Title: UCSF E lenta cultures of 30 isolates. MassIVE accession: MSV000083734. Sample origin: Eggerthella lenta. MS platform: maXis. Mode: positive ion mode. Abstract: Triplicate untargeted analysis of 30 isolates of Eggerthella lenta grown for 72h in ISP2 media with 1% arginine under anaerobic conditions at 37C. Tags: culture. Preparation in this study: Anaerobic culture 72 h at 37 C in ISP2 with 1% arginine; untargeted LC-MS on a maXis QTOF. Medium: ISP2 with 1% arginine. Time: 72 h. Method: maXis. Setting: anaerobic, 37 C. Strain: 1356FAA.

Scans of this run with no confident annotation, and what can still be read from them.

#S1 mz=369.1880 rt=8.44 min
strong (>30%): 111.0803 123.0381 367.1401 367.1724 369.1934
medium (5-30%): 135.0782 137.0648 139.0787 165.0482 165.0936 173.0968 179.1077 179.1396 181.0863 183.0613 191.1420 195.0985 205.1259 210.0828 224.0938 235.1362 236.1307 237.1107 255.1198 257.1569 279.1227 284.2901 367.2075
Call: No confident formula. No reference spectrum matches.

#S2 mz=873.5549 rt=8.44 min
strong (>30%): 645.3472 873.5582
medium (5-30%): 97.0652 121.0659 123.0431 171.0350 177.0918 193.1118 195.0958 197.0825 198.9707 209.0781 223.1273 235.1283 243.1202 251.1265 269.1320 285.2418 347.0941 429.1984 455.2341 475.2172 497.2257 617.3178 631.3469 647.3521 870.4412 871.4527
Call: Small ions: 121.0659 C8H9O+. No confident formula. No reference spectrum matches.

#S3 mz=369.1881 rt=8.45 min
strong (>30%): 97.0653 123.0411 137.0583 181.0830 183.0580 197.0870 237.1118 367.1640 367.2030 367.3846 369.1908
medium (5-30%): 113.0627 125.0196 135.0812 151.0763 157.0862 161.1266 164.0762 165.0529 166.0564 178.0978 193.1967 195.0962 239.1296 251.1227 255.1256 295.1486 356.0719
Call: Small ions: 135.0812 C9H11O+, 97.0653 C6H9O+. No confident formula. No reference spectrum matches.

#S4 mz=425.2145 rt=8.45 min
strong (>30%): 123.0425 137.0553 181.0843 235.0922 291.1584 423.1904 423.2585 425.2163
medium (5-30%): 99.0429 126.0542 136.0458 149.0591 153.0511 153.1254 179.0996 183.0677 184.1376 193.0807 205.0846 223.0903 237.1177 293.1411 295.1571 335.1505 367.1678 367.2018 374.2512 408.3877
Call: Tentative composition C20H34NaO8+. The call may need more than this one scan. Much of the strong signal is not assigned to this ion.

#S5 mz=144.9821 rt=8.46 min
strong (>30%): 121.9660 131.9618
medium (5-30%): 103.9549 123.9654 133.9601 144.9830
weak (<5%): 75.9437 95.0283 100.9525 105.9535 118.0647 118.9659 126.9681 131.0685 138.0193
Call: Likely inorganic or metal-containing ion. Confidence 0.80.

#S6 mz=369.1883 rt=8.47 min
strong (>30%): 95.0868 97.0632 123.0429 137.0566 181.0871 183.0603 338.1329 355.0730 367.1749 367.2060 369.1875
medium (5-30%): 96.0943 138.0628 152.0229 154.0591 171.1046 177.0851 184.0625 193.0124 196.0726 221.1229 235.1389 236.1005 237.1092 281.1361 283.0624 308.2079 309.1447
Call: Tentative composition C15H25N6O5+. The call may need more than this one scan. Confidence 0.54.

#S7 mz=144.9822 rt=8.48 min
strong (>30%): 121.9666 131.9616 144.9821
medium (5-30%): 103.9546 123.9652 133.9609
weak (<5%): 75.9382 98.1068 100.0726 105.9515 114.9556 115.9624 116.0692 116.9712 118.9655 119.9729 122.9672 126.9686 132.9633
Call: Likely inorganic or metal-containing ion. Confidence 0.80.

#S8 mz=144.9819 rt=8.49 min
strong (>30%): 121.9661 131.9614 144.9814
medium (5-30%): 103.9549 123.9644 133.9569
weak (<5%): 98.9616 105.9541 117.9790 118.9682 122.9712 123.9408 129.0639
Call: Likely inorganic or metal-containing ion. Confidence 0.80.
